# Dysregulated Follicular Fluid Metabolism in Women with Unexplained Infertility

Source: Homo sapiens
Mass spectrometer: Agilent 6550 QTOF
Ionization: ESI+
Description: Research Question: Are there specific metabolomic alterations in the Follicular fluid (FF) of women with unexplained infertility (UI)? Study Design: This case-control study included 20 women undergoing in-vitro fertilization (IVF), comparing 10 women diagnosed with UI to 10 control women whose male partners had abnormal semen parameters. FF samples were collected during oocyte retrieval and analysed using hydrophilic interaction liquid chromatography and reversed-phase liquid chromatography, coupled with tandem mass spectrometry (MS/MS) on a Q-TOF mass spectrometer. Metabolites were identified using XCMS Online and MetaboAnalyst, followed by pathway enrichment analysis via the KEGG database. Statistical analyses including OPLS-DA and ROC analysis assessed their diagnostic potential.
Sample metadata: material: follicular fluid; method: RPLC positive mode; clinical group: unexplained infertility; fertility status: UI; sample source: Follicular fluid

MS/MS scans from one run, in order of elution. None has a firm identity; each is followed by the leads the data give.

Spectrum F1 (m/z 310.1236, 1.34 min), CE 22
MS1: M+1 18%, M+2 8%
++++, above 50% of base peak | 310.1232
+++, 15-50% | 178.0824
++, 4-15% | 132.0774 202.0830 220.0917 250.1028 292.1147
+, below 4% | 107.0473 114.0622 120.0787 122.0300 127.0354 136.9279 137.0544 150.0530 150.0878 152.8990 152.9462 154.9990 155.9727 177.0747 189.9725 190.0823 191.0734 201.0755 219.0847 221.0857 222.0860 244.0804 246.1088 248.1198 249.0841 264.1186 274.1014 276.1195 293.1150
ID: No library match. Candidate ion formulas, none certain: C13H21NNaO6+ 0.24. Precursor loses 2 H2O to 274.1014, CH2O2 to 264.1186, C2H4O2 to 250.1028, C5H8O4 to 178.0824.

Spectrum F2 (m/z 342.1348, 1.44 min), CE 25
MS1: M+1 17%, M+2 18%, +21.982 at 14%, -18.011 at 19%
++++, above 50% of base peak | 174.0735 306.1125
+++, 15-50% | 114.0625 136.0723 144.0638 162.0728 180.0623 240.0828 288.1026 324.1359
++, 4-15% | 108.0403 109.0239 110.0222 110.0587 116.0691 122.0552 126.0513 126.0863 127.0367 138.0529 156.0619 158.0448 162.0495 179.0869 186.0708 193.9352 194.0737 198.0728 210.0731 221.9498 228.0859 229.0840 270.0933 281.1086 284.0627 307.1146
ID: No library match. Formula: undetermined. Precursor loses 2 H2O to 306.1125, 3 H2O to 288.1026, C6H12O6 to 162.0728. Fragments with one fitting formula: 144.0638 C6H10NO3+, 116.0691 C5H10NO2+, 110.0222 C5H4NO2+.

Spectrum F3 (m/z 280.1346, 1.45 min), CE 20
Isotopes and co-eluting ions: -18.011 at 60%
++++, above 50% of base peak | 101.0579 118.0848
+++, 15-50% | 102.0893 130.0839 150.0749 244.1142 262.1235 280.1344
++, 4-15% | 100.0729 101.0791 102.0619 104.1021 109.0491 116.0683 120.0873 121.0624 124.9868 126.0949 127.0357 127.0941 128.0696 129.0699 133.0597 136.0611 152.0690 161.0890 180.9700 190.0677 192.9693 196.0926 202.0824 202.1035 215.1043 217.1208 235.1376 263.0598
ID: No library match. Formula: undetermined. Precursor loses H2O to 262.1235, 2 H2O to 244.1142, C6H12O6 to 100.0729. Fragments with one fitting formula: 118.0848 C5H12NO2+.
